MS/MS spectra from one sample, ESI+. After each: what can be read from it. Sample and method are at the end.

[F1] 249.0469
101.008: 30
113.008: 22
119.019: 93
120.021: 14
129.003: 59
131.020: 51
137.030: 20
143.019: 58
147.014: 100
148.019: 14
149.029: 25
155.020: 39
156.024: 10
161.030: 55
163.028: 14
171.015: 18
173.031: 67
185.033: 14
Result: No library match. Tentative formulas, best first: C6H9N4O7+ (score 0.30, explains 83%). Retention time: 0.2 min.

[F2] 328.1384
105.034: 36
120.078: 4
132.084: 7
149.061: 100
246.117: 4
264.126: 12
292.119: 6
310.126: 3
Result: Ion formula probably C15H22NO7+. Retention time: 0.5 min.

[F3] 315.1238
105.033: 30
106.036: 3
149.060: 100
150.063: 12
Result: [M+H]+ of C18H18O5; best candidate, uncertain: Diethylene glycol dibenzoate, O=C(OCCOCCOC(=O)c1ccccc1)c1ccccc1. Retention time: 0.6 min.
Possible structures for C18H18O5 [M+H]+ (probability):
- Diethylene glycol dibenzoate, O=C(OCCOCCOC(=O)c1ccccc1)c1ccccc1 56%
- not listed 44%

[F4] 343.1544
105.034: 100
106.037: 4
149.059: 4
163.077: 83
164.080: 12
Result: [M+H]+ of C20H22O5; best candidate, uncertain: Di(propylene glycol) dibenzoate, CC(COCC(C)OC(=O)c1ccccc1)OC(=O)c1ccccc1. Likely class: Benzene and substituted derivatives. Retention time: 0.7 min.
Possible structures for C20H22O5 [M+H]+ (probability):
- Di(propylene glycol) dibenzoate, CC(COCC(C)OC(=O)c1ccccc1)OC(=O)c1ccccc1 61%
- 2-(2-benzoyloxypropoxy)propyl benzoate, CC(COC(=O)c1ccccc1)OCC(C)OC(=O)c1ccccc1 11%
- 3-(3-benzoyloxypropoxy)propyl benzoate, O=C(OCCCOCCCOC(=O)c1ccccc1)c1ccccc1 10%
- 2-(1-benzoyloxypropan-2-yloxy)propyl benzoate, CC(COC(=O)c1ccccc1)OC(C)COC(=O)c1ccccc1 9%
- not listed 9%

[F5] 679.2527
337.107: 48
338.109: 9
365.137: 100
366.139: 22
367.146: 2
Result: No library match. Tentative formulas, best first: C40H39O10+ (score 0.16, explains 95%). Retention time: 0.7 min.

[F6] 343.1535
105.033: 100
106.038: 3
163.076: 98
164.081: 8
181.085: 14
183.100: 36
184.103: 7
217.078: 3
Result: [M+H]+ of C20H22O5; best candidate, uncertain: Di(propylene glycol) dibenzoate, CC(COCC(C)OC(=O)c1ccccc1)OC(=O)c1ccccc1. Likely class: Benzene and substituted derivatives. Retention time: 1.2 min.
Possible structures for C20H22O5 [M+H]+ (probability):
- Di(propylene glycol) dibenzoate, CC(COCC(C)OC(=O)c1ccccc1)OC(=O)c1ccccc1 58%
- 2-(2-benzoyloxypropoxy)propyl benzoate, CC(COC(=O)c1ccccc1)OCC(C)OC(=O)c1ccccc1 20%
- 3-(3-benzoyloxypropoxy)propyl benzoate, O=C(OCCCOCCCOC(=O)c1ccccc1)c1ccccc1 6%
- 2-(1-benzoyloxypropan-2-yloxy)propyl benzoate, CC(COC(=O)c1ccccc1)OC(C)COC(=O)c1ccccc1 6%
- not listed 10%

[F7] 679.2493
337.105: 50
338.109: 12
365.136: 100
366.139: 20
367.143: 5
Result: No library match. Tentative formulas, best first: C29H43O18+ (score 0.12, explains 100%). Retention time: 1.3 min.

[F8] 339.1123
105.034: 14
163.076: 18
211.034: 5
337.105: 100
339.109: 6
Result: [M+Na]+ of C18H18O5; best candidate, uncertain: Diethylene glycol dibenzoate, O=C(OCCOCCOC(=O)c1ccccc1)c1ccccc1. What was isolated is the M+2 isotope of that ion. Retention time: 1.4 min.

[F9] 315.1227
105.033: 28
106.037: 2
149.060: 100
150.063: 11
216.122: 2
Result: [M+H]+ of C18H18O5; best candidate, uncertain: Diethylene glycol dibenzoate, O=C(OCCOCCOC(=O)c1ccccc1)c1ccccc1. Retention time: 1.6 min.
Possible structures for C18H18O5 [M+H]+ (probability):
- Diethylene glycol dibenzoate, O=C(OCCOCCOC(=O)c1ccccc1)c1ccccc1 56%
- not listed 44%

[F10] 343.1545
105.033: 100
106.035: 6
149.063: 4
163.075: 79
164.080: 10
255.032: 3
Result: [M+H]+ of C20H22O5; best candidate, uncertain: Di(propylene glycol) dibenzoate, CC(COCC(C)OC(=O)c1ccccc1)OC(=O)c1ccccc1. Likely class: Benzene and substituted derivatives. Retention time: 1.7 min.
Possible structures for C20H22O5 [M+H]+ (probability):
- Di(propylene glycol) dibenzoate, CC(COCC(C)OC(=O)c1ccccc1)OC(=O)c1ccccc1 60%
- 2-(2-benzoyloxypropoxy)propyl benzoate, CC(COC(=O)c1ccccc1)OCC(C)OC(=O)c1ccccc1 11%
- 3-(3-benzoyloxypropoxy)propyl benzoate, O=C(OCCCOCCCOC(=O)c1ccccc1)c1ccccc1 10%
- 2-(1-benzoyloxypropan-2-yloxy)propyl benzoate, CC(COC(=O)c1ccccc1)OC(C)COC(=O)c1ccccc1 9%
- not listed 10%

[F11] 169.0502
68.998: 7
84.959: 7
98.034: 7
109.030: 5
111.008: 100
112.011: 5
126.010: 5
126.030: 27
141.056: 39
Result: [M+H]+ of C8H8O4; best candidate, uncertain: 2,6-Dimethoxyquinone, COC1=CC(=O)C=C(OC)C1=O. Likely class: Organooxygen compounds. Retention time: 1.7 min.
Possible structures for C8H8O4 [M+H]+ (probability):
- 2,6-Dimethoxyquinone, COC1=CC(=O)C=C(OC)C1=O 60%
- 2,5-Dimethoxy-1,4-benzoquinone, COC1=CC(=O)C(OC)=CC1=O 14%
- 4,5-dimethoxycyclohexa-3,5-diene-1,2-dione, COC1=CC(=O)C(=O)C=C1OC 5%
- 3,5-dimethoxycyclohexa-3,5-diene-1,2-dione, COC1=CC(=O)C(=O)C(OC)=C1 4%
- not listed 17%

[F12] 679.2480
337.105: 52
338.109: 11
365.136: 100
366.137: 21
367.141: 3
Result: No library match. Tentative formulas, best first: C29H43O18+ (score 0.23, explains 100%). Retention time: 1.8 min.

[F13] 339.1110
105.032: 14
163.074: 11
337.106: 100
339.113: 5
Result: [M+Na]+ of C18H18O5; best candidate, uncertain: Diethylene glycol dibenzoate, O=C(OCCOCCOC(=O)c1ccccc1)c1ccccc1. What was isolated is the M+2 isotope of that ion. Retention time: 1.9 min.

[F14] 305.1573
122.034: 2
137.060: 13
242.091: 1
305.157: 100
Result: Likely Hexaethylene glycol, OCCOCCOCCOCCOCCOCCO (C12H26O7, [M+Na]+). Another ion of the same compound would help confirm this. Retention time: 2.1 min.

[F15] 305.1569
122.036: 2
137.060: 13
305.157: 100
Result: Likely Hexaethylene glycol, OCCOCCOCCOCCOCCOCCO (C12H26O7, [M+Na]+). Another ion of the same compound would help confirm this. Retention time: 2.1 min.

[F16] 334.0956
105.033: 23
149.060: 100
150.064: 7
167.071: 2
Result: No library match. No formula scored well. Retention time: 2.1 min.

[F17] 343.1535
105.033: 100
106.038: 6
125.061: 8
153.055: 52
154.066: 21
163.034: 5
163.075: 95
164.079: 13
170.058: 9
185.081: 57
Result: Ion C20H23O5+, likely [M+H]+ of C20H22O5; structure open. Retention time: 2.2 min.
Possible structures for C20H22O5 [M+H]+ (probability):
- Di(propylene glycol) dibenzoate, CC(COCC(C)OC(=O)c1ccccc1)OC(=O)c1ccccc1 30%
- 2-(2-benzoyloxypropoxy)propyl benzoate, CC(COC(=O)c1ccccc1)OCC(C)OC(=O)c1ccccc1 19%
- 3-(3-benzoyloxypropoxy)propyl benzoate, O=C(OCCCOCCCOC(=O)c1ccccc1)c1ccccc1 10%
- 2-(1-benzoyloxypropan-2-yloxy)propyl benzoate, CC(COC(=O)c1ccccc1)OC(C)COC(=O)c1ccccc1 6%
- not listed 35%

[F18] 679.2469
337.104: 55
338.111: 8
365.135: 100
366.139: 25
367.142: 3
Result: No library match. Tentative formulas, best first: C29H43O18+ (score 0.41, explains 100%). Retention time: 2.4 min.

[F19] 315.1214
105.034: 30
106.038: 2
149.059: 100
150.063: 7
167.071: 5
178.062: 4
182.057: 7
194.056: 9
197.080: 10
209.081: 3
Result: Likely Diethylene glycol dibenzoate, O=C(OCCOCCOC(=O)c1ccccc1)c1ccccc1 (C18H18O5, [M+H]+). A better scan would help confirm this. Retention time: 2.5 min.
Possible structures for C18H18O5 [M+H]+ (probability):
- Diethylene glycol dibenzoate, O=C(OCCOCCOC(=O)c1ccccc1)c1ccccc1 82%
- not listed 18%

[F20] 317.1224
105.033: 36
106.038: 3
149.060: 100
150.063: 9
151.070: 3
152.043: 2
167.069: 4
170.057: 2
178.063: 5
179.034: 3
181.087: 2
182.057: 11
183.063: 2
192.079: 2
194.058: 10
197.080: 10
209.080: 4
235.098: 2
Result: Ion C14H21O8+, likely [M+H]+ of C14H20O8; structure open. Retention time: 2.5 min.

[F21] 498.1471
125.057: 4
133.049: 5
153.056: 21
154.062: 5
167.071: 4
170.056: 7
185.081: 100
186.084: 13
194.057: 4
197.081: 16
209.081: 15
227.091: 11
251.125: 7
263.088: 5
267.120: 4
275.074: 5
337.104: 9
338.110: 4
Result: Ion formula probably C19H29N3NaO9S+. Another ion of the same compound would help confirm this. Retention time: 2.5 min.

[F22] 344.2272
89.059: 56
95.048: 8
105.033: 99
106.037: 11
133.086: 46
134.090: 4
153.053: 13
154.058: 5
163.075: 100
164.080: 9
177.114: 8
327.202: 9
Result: Likely heptaethylene glycol, OCCOCCOCCOCCOCCOCCOCCO (C14H30O8, [M+NH4]+). Likely class: Organooxygen compounds. Retention time: 2.6 min.
Possible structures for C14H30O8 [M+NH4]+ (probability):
- heptaethylene glycol, OCCOCCOCCOCCOCCOCCOCCO 88%
- not listed 12%

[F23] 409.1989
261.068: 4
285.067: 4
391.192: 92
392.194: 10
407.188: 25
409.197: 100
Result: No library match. No formula scored well. Retention time: 2.7 min.

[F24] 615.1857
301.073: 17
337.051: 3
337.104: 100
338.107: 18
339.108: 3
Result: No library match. Tentative formulas, best first: C34H31O11+ (score 0.17, explains 100%); C27H35O16+ (score 0.09, explains 100%). Retention time: 2.7 min.

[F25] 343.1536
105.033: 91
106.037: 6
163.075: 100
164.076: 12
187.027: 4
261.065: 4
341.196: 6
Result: [M+H]+ of C20H22O5; best candidate, uncertain: Di(propylene glycol) dibenzoate, CC(COCC(C)OC(=O)c1ccccc1)OC(=O)c1ccccc1. Likely class: Benzene and substituted derivatives. Retention time: 2.8 min.
Possible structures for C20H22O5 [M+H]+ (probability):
- Di(propylene glycol) dibenzoate, CC(COCC(C)OC(=O)c1ccccc1)OC(=O)c1ccccc1 61%
- 2-(2-benzoyloxypropoxy)propyl benzoate, CC(COC(=O)c1ccccc1)OCC(C)OC(=O)c1ccccc1 11%
- 3-(3-benzoyloxypropoxy)propyl benzoate, O=C(OCCCOCCCOC(=O)c1ccccc1)c1ccccc1 10%
- 2-(1-benzoyloxypropan-2-yloxy)propyl benzoate, CC(COC(=O)c1ccccc1)OC(C)COC(=O)c1ccccc1 9%
- not listed 9%

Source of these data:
Sample origin: Homo sapiens
Instrument: maXis
Preparation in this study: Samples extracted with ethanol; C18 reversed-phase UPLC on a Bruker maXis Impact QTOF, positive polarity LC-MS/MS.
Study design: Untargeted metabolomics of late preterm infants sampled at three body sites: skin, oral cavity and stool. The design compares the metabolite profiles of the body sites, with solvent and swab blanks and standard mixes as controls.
Material: skin swab
Clinical group: healthy late preterm infant
Method: C18 RP-UPLC maXis Impact positive mode
